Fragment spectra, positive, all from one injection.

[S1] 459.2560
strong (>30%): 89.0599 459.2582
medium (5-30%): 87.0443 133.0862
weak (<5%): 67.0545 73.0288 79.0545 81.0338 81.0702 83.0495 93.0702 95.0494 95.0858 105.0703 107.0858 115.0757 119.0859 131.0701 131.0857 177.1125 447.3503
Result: Small ions: 115.0757 C6H11O2+, 93.0702 C7H9+, 89.0599 C4H9O2+, 87.0443 C4H7O2+, 83.0495 C5H7O+, 81.0702 C6H9+, 81.0338 C5H5O+, 79.0545 C6H7+. Commonly read as 89.0599 (polyethylene glycol unit), though other structures fit. Tentative formulas, best first: C21H40NaO9+ (score 0.13, explains 96%). Elutes at 250 s.

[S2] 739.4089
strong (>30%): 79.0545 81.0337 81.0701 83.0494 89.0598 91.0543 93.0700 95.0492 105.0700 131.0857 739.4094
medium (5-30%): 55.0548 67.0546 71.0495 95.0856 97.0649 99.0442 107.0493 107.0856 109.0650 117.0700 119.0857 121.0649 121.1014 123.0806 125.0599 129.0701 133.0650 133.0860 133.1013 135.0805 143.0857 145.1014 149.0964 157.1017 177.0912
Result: C33H64NaO16+; most likely C33H64O16 as [M+Na]+. No structure assigned. Another ion of the same compound would help confirm this. (p = 0.74). Elutes at 250 s.
Peaks: m/z 55.0548 C4H7+ | m/z 67.0546 C5H7+ | m/z 71.0495 C4H7O+ | m/z 79.0545 C6H7+ | m/z 81.0337 C5H5O+ | m/z 81.0701 C6H9+ | m/z 83.0494 C5H7O+ | m/z 89.0598 C4H9O2+ | m/z 91.0543 C7H7+ | m/z 93.0700 C7H9+ | m/z 95.0492 C6H7O+ | m/z 95.0856 C7H11+ | m/z 97.0649 C6H9O+ | m/z 99.0442 C5H7O2+ | m/z 105.0700 C8H9+ | m/z 107.0493 C7H7O+ | m/z 107.0856 C8H11+ | m/z 109.0650 C7H9O+ | m/z 117.0700 C9H9+ | m/z 119.0857 C9H11+ | m/z 121.0649 C8H9O+ | m/z 121.1014 C9H13+ | m/z 123.0806 C8H11O+ | m/z 125.0599 C7H9O2+ | m/z 129.0701 C10H9+ | m/z 131.0857 C10H11+ | m/z 133.0650 C9H9O+ | m/z 135.0805 C9H11O+ | m/z 143.0857 C11H11+ | m/z 145.1014 C11H13+ | m/z 149.0964 C10H13O+ | m/z 157.1017 C12H13+ | m/z 177.0912 C11H13O2+ | m/z 739.4094 precursor

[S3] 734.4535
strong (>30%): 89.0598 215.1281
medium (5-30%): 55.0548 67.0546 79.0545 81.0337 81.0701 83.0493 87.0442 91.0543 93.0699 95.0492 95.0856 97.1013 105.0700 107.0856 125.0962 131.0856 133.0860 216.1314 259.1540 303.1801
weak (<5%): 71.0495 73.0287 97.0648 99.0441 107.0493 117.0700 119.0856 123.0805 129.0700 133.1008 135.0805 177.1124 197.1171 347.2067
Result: C33H68NO16+; most likely C33H64O16 as [M+NH4]+. No structure assigned. A better scan would help confirm this. (p = 0.80). Elutes at 250 s.
Peaks: m/z 55.0548 C4H7+ | m/z 67.0546 C5H7+ | m/z 79.0545 C6H7+ | m/z 81.0337 C5H5O+ | m/z 81.0701 C6H9+ | m/z 83.0493 C5H7O+ | m/z 87.0442 C4H7O2+ | m/z 89.0598 C4H9O2+ | m/z 91.0543 C7H7+ | m/z 93.0699 C7H9+ | m/z 95.0492 C6H7O+ | m/z 95.0856 C7H11+ | m/z 97.0648 C6H9O+ | m/z 97.1013 C7H13+ | m/z 99.0441 C5H7O2+ | m/z 105.0700 C8H9+ | m/z 107.0493 C7H7O+ | m/z 107.0856 C8H11+ | m/z 117.0700 C9H9+ | m/z 125.0962 C8H13O+ | m/z 131.0856 C10H11+ | m/z 215.1281 C11H19O4+ | m/z 259.1540 C13H23O5+ | m/z 303.1801 C15H27O6+

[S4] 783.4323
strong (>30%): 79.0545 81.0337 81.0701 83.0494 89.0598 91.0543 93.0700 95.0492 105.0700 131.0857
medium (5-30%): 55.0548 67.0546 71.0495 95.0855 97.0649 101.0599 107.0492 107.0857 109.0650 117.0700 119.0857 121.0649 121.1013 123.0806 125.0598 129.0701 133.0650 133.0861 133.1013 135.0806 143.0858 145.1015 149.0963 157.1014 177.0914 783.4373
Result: Best ion formula, uncertain: C35H68NaO17+. Another ion of the same compound would help confirm this. (p = 0.65). Elutes at 252 s.
Peaks: m/z 55.0548 C4H7+ | m/z 67.0546 C5H7+ | m/z 71.0495 C4H7O+ | m/z 79.0545 C6H7+ | m/z 81.0337 C5H5O+ | m/z 81.0701 C6H9+ | m/z 83.0494 C5H7O+ | m/z 89.0598 C4H9O2+ | m/z 91.0543 C7H7+ | m/z 93.0700 C7H9+ | m/z 95.0492 C6H7O+ | m/z 95.0855 C7H11+ | m/z 97.0649 C6H9O+ | m/z 101.0599 C5H9O2+ | m/z 105.0700 C8H9+ | m/z 107.0492 C7H7O+ | m/z 107.0857 C8H11+ | m/z 109.0650 C7H9O+ | m/z 117.0700 C9H9+ | m/z 119.0857 C9H11+ | m/z 121.0649 C8H9O+ | m/z 121.1013 C9H13+ | m/z 123.0806 C8H11O+ | m/z 125.0598 C7H9O2+ | m/z 129.0701 C10H9+ | m/z 131.0857 C10H11+ | m/z 133.0650 C9H9O+ | m/z 135.0806 C9H11O+ | m/z 143.0858 C11H11+ | m/z 145.1015 C11H13+ | m/z 149.0963 C10H13O+ | m/z 157.1014 C12H13+ | m/z 177.0914 C11H13O2+ | m/z 783.4373 precursor

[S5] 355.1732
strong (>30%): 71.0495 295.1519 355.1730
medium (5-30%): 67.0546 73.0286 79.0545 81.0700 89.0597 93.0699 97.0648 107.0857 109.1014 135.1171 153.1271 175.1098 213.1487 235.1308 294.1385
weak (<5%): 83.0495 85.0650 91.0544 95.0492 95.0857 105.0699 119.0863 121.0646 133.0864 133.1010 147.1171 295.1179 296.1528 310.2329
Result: C16H28NaO7+; most likely C16H28O7 as [M+Na]+. No structure assigned. (p = 0.82). Elutes at 251 s.
Peaks: m/z 67.0546 C5H7+ | m/z 71.0495 C4H7O+ | m/z 73.0286 C3H5O2+ | m/z 79.0545 C6H7+ | m/z 81.0700 C6H9+ | m/z 89.0597 C4H9O2+ | m/z 93.0699 C7H9+ | m/z 97.0648 C6H9O+ | m/z 107.0857 C8H11+ | m/z 109.1014 C8H13+ | m/z 135.1171 C10H15+ | m/z 153.1271 C10H17O+ | m/z 175.1098 C10H16NaO+ | m/z 213.1487 C12H21O3+ | m/z 235.1308 C12H20NaO3+ | m/z 295.1519 C14H24NaO5+ | m/z 355.1730 precursor

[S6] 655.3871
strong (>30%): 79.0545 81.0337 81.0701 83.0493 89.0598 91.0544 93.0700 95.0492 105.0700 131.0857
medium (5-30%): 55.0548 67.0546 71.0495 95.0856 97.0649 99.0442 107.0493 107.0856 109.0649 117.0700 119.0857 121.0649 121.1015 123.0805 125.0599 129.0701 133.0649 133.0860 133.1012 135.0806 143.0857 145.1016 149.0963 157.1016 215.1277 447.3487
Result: Small ions: 157.1016 C12H13+, 149.0963 C10H13O+, 145.1016 C11H13+, 143.0857 C11H11+, 135.0806 C9H11O+, 131.0857 C10H11+, 129.0701 C10H9+, 125.0599 C7H9O2+, 123.0805 C8H11O+, 121.1015 C9H13+, 121.0649 C8H9O+, 119.0857 C9H11+, 117.0700 C9H9+, 109.0649 C7H9O+, 107.0856 C8H11+, 107.0493 C7H7O+, 105.0700 C8H9+, 99.0442 C5H7O2+, 97.0649 C6H9O+, 95.0856 C7H11+, 95.0492 C6H7O+, 93.0700 C7H9+, 91.0544 C7H7+, 89.0598 C4H9O2+, 83.0493 C5H7O+, 81.0701 C6H9+, 81.0337 C5H5O+, 79.0545 C6H7+, 71.0495 C4H7O+, 67.0546 C5H7+, 55.0548 C4H7+. Commonly read as 91.0544 (benzyl or tropylium), 89.0598 (polyethylene glycol unit), though other structures fit. Tentative formulas, best first: C35H61O7P2+ (score 0.25, explains 100%). Elutes at 249 s.

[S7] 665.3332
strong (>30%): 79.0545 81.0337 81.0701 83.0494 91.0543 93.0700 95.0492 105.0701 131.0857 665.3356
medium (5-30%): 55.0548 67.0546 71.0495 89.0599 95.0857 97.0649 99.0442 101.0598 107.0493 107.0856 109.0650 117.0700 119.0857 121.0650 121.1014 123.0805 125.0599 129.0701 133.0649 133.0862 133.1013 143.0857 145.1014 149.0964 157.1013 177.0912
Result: Small ions: 157.1013 C12H13+, 149.0964 C10H13O+, 145.1014 C11H13+, 143.0857 C11H11+, 131.0857 C10H11+, 129.0701 C10H9+, 125.0599 C7H9O2+, 123.0805 C8H11O+, 121.1014 C9H13+, 121.0650 C8H9O+, 119.0857 C9H11+, 117.0700 C9H9+, 109.0650 C7H9O+, 107.0856 C8H11+, 107.0493 C7H7O+, 105.0701 C8H9+, 101.0598 C5H9O2+, 99.0442 C5H7O2+, 97.0649 C6H9O+, 95.0857 C7H11+, 95.0492 C6H7O+, 93.0700 C7H9+, 91.0543 C7H7+, 89.0599 C4H9O2+, 83.0494 C5H7O+, 81.0701 C6H9+, 81.0337 C5H5O+, 79.0545 C6H7+, 71.0495 C4H7O+, 67.0546 C5H7+, 55.0548 C4H7+. Commonly read as 91.0543 (benzyl or tropylium), 89.0599 (polyethylene glycol unit), though other structures fit. Tentative formulas, best first: C38H49O10+ (score 0.19, explains 100%); C26H53N2O17+ (score 0.16, explains 100%). Elutes at 249 s.

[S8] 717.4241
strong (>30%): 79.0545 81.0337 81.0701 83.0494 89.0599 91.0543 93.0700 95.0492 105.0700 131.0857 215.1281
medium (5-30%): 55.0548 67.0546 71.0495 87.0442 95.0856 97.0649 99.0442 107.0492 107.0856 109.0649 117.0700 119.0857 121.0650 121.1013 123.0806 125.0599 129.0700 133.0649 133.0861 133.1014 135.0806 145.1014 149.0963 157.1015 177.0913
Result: Small ions: 157.1015 C12H13+, 149.0963 C10H13O+, 145.1014 C11H13+, 135.0806 C9H11O+, 131.0857 C10H11+, 129.0700 C10H9+, 125.0599 C7H9O2+, 123.0806 C8H11O+, 121.1013 C9H13+, 121.0650 C8H9O+, 119.0857 C9H11+, 117.0700 C9H9+, 109.0649 C7H9O+, 107.0856 C8H11+, 107.0492 C7H7O+, 105.0700 C8H9+, 99.0442 C5H7O2+, 97.0649 C6H9O+, 95.0856 C7H11+, 95.0492 C6H7O+, 93.0700 C7H9+, 91.0543 C7H7+, 89.0599 C4H9O2+, 87.0442 C4H7O2+, 83.0494 C5H7O+, 81.0701 C6H9+, 81.0337 C5H5O+, 79.0545 C6H7+, 71.0495 C4H7O+, 67.0546 C5H7+, 55.0548 C4H7+. Commonly read as 91.0543 (benzyl or tropylium), 89.0599 (polyethylene glycol unit), though other structures fit. Elutes at 251 s.

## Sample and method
Organism: Homo sapiens
Instrument: Q Exactive
Study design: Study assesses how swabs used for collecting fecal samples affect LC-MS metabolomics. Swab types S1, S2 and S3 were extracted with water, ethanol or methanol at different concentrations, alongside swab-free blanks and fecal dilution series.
Sample: material: feces; extract: 100% water; swab type: S1; method: C18 RP-UHPLC Q Exactive positive
Project: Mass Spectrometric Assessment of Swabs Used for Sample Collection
Tags: Swab, metabolomics, GNPS, feces
